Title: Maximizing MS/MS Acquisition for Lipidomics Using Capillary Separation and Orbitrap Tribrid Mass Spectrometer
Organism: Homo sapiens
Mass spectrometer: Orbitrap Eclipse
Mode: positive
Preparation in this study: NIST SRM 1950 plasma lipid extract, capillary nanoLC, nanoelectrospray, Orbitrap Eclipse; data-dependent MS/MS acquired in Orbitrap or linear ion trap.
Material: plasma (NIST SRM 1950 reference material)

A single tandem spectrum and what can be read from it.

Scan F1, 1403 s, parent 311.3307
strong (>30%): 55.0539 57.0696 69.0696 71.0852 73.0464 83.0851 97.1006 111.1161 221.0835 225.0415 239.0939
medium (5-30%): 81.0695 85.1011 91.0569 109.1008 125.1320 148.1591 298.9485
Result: Ion formula probably C21H43O+. (p = 0.66).
Peak assignments: 55.0539 = C4H7+; 57.0696 = C4H9+; 69.0696 = C5H9+; 71.0852 = C5H11+; 81.0695 = C6H9+; 83.0851 = C6H11+; 85.1011 = C6H13+; 97.1006 = C7H13+; 109.1008 = C8H13+; 111.1161 = C8H15+; 125.1320 = C9H17+
Possible structures for C21H42O [M+H]+ (probability): henicosan-7-one, CCCCCCCCCCCCCCC(=O)CCCCCC 0.05; henicosan-5-one, CCCCCCCCCCCCCCCCC(=O)CCCC 0.04; methylphytol, CCC(C)CCCC(C)CCCC(C)CCCC(C)=CCO 0.04; henicosan-9-one, CCCCCCCCCCCCC(=O)CCCCCCCC 0.03; something else 0.84
